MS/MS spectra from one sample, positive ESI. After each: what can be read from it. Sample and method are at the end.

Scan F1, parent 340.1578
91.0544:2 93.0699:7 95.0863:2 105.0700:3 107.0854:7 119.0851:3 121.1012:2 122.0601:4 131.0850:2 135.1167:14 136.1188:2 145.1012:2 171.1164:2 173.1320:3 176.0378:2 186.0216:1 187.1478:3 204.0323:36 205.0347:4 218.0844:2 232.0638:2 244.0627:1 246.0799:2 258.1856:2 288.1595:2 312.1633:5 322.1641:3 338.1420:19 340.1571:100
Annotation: Best ion formula, uncertain: C17H26NO4S+. RT = 7.1 min.
Peak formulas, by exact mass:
340.1571 C17H26NO4S+ (precursor)
312.1633 C16H26NO3S+
288.1595 C17H22NO3+
258.1856 C17H24NO+
246.0799 C10H16NO4S+
232.0638 C9H14NO4S+
218.0844 C9H16NO3S+
204.0323 C7H10NO4S+
187.1478 C14H19+
186.0216 C7H8NO3S+
176.0378 C6H10NO3S+
173.1320 C13H17+
171.1164 C13H15+
145.1012 C11H13+
135.1167 C10H15+
131.0850 C10H11+
122.0601 C7H8NO+
121.1012 C9H13+
119.0851 C9H11+
107.0854 C8H11+
105.0700 C8H9+
95.0863 C7H11+
93.0699 C7H9+
91.0544 C7H7+

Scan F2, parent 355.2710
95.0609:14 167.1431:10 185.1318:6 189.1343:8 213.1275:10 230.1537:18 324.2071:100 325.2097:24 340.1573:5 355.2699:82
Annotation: Ion formula C18H35N4O3+; adduct and structure open. This scan alone may not settle the call. Some main peaks are unassigned, so the spectrum may be mixed. RT = 7.1 min

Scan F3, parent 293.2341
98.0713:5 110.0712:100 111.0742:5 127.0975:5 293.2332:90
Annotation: Likely formula C16H28N4O ([M+H]+, ion C16H29N4O+). RT = 7.1 min.
Peak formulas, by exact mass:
293.2332 C16H29N4O+ (precursor)
127.0975 C5H11N4+
110.0712 C5H8N3+
98.0713 C4H8N3+

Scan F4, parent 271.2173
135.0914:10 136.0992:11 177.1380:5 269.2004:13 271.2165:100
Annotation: Likely formula C18H26N2 ([M+H]+, ion C18H27N2+). RT = 7.1 min.
Peak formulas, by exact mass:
271.2165 C18H27N2+ (precursor)
177.1380 C11H17N2+
136.0992 C8H12N2+•
135.0914 C8H11N2+

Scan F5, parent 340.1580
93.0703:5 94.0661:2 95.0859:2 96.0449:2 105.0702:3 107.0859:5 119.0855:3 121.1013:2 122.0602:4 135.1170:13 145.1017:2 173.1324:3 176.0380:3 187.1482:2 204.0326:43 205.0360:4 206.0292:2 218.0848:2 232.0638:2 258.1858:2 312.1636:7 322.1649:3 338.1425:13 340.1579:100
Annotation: Best ion formula, uncertain: C17H26NO4S+. RT = 7.1 min.
Peak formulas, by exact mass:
340.1579 C17H26NO4S+ (precursor)
312.1636 C16H26NO3S+
258.1858 C17H24NO+
232.0638 C9H14NO4S+
218.0848 C9H16NO3S+
204.0326 C7H10NO4S+
187.1482 C14H19+
176.0380 C6H10NO3S+
173.1324 C13H17+
145.1017 C11H13+
135.1170 C10H15+
122.0602 C7H8NO+
121.1013 C9H13+
119.0855 C9H11+
107.0859 C8H11+
105.0702 C8H9+
96.0449 C5H6NO+
95.0859 C7H11+
94.0661 C6H8N+
93.0703 C7H9+

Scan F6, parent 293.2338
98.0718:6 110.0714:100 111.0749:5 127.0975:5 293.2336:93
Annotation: Likely formula C16H28N4O ([M+H]+, ion C16H29N4O+). RT = 7.1 min.
Peak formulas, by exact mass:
293.2336 C16H29N4O+ (precursor)
127.0975 C5H11N4+
110.0714 C5H8N3+
98.0718 C4H8N3+

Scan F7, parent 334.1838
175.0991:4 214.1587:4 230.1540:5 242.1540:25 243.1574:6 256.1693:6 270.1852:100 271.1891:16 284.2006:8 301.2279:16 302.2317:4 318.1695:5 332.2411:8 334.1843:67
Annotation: Tentative formulas, best first: C19H28NO2S+, score 0.49. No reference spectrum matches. RT = 7.1 min

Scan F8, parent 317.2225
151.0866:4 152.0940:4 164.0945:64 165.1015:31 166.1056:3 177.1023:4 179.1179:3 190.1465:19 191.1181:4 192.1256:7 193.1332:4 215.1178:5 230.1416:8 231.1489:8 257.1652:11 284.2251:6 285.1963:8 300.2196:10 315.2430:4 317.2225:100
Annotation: Best ion formula, uncertain: C19H29N2O2+. This ion alone may not settle the call. RT = 7.1 min.
Peak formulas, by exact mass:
317.2225 C19H29N2O2+ (precursor)
300.2196 C19H28N2O+•
285.1963 C18H25N2O+
257.1652 C16H21N2O+
231.1489 C14H19N2O+
230.1416 C14H18N2O+•
215.1178 C13H15N2O+
193.1332 C11H17N2O+
192.1256 C11H16N2O+•
191.1181 C11H15N2O+
190.1465 C12H18N2+•
179.1179 C10H15N2O+
177.1023 C10H13N2O+
165.1015 C9H13N2O+
164.0945 C9H12N2O+•
151.0866 C8H11N2O+

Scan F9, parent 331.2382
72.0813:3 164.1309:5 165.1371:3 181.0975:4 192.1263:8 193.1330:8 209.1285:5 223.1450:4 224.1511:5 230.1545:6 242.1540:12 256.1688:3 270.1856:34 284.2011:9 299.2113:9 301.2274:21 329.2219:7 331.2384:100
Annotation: Likely formula C20H30N2O2 ([M+H]+, ion C20H31N2O2+). RT = 7.1 min.
Peak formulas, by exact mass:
331.2384 C20H31N2O2+ (precursor)
301.2274 C19H29N2O+
299.2113 C19H27N2O+
284.2011 C19H26NO+
270.1856 C18H24NO+
256.1688 C17H22NO+
242.1540 C16H20NO+
230.1545 C15H20NO+
224.1511 C12H20N2O2+•
209.1285 C11H17N2O2+
193.1330 C11H17N2O+
192.1263 C11H16N2O+•
181.0975 C9H13N2O2+
164.1309 C10H16N2+•
72.0813 C4H10N+

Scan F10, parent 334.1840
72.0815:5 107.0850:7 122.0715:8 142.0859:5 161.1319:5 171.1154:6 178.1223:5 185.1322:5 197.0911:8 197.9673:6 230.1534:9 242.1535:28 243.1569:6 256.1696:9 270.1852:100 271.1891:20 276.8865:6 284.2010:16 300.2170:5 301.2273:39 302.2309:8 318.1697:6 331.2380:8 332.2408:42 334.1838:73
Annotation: Small ions: 142.0859 C7H12NO2+, 122.0715 C6H8N3+, 107.0850 C8H11+. No formula scored well. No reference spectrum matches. RT = 7.1 min

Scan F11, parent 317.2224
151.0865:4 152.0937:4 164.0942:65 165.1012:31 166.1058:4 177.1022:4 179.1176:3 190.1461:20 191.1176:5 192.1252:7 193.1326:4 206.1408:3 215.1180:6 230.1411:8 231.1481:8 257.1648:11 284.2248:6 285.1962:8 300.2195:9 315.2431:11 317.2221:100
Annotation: Mass differences fit CH4O to 285.1962. Small ions: 151.0865 C8H11N2O+. No formula scored well. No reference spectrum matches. RT = 7.2 min

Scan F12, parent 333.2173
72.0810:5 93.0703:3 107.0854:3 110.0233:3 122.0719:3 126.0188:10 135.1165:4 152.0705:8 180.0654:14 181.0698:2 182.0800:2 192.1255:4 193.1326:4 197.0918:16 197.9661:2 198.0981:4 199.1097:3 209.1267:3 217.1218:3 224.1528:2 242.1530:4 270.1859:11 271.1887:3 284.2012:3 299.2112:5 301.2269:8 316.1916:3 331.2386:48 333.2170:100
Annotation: Ion formula C19H29N2O3+; adduct and structure open. This ion alone may not settle the call. RT = 7.2 min.
Peak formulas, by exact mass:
333.2170 C19H29N2O3+ (precursor)
316.1916 C19H26NO3+
270.1859 C18H24NO+
242.1530 C16H20NO+
217.1218 C14H17O2+
197.0918 C9H13N2O3+
193.1326 C11H17N2O+
180.0654 C9H10NO3+
152.0705 C8H10NO2+
135.1165 C10H15+
126.0188 C5H4NO3+
110.0233 C5H4NO2+
107.0854 C8H11+
93.0703 C7H9+
72.0810 C4H10N+

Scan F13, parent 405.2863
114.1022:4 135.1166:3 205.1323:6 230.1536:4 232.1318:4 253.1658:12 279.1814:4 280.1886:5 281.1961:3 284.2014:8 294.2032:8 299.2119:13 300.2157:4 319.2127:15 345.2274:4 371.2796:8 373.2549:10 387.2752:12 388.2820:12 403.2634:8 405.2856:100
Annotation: Best ion formula, uncertain: C22H37N4O3+. RT = 7.2 min.
Peak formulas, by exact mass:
405.2856 C22H37N4O3+ (precursor)
388.2820 C22H36N4O2+•
387.2752 C22H35N4O2+
345.2274 C19H29N4O2+
319.2127 C17H27N4O2+
299.2119 C19H27N2O+
284.2014 C19H26NO+
281.1961 C14H25N4O2+
280.1886 C14H24N4O2+•
279.1814 C14H23N4O2+
253.1658 C12H21N4O2+
232.1318 C12H16N4O+•
230.1536 C15H20NO+
135.1166 C10H15+
114.1022 C5H12N3+

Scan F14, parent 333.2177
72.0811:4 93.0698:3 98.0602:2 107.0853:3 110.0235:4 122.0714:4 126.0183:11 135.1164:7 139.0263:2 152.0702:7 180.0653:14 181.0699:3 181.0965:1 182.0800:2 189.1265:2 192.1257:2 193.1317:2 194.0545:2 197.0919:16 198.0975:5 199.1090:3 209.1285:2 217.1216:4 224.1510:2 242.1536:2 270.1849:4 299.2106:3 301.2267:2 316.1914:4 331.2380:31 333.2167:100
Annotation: Ion formula C19H29N2O3+; adduct and structure open. This ion alone may not settle the call. RT = 7.2 min.
Peak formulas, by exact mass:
333.2167 C19H29N2O3+ (precursor)
316.1914 C19H26NO3+
270.1849 C18H24NO+
242.1536 C16H20NO+
217.1216 C14H17O2+
209.1285 C11H17N2O2+
197.0919 C9H13N2O3+
189.1265 C13H17O+
181.0965 C9H13N2O2+
180.0653 C9H10NO3+
152.0702 C8H10NO2+
135.1164 C10H15+
126.0183 C5H4NO3+
110.0235 C5H4NO2+
107.0853 C8H11+
98.0602 C5H8NO+
93.0698 C7H9+
72.0811 C4H10N+

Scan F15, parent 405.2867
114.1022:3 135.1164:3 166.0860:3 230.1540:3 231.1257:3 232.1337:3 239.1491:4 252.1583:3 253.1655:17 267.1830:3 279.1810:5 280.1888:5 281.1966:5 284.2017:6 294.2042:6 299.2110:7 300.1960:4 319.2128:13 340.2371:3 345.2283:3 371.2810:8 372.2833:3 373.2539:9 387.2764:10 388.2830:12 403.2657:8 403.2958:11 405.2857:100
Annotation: Best ion formula, uncertain: C22H37N4O3+. RT = 7.2 min.
Peak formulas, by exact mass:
405.2857 C22H37N4O3+ (precursor)
388.2830 C22H36N4O2+•
387.2764 C22H35N4O2+
345.2283 C19H29N4O2+
340.2371 C21H30N3O+
319.2128 C17H27N4O2+
300.1960 C19H26NO2+
299.2110 C19H27N2O+
294.2042 C15H26N4O2+•
284.2017 C19H26NO+
281.1966 C14H25N4O2+
280.1888 C14H24N4O2+•
279.1810 C14H23N4O2+
267.1830 C15H25NO3+•
253.1655 C12H21N4O2+
252.1583 C12H20N4O2+•
232.1337 C14H18NO2+
231.1257 C14H17NO2+•
230.1540 C15H20NO+
166.0860 C9H12NO2+
135.1164 C10H15+
114.1022 C5H12N3+

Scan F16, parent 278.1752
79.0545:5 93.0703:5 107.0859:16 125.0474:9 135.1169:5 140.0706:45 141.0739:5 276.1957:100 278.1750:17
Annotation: Likely formula C16H23NO3 ([M+H]+, ion C16H24NO3+). Some main peaks are unassigned, so the spectrum may be mixed. RT = 7.2 min

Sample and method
Organism: Verongula (sponge)
Sample metadata: extract: dichloromethane-methanol (1:1); material: frozen sponge tissue; method: C18 reversed phase, positive ESI, Bruker ImpactII Qq-TOF
Title: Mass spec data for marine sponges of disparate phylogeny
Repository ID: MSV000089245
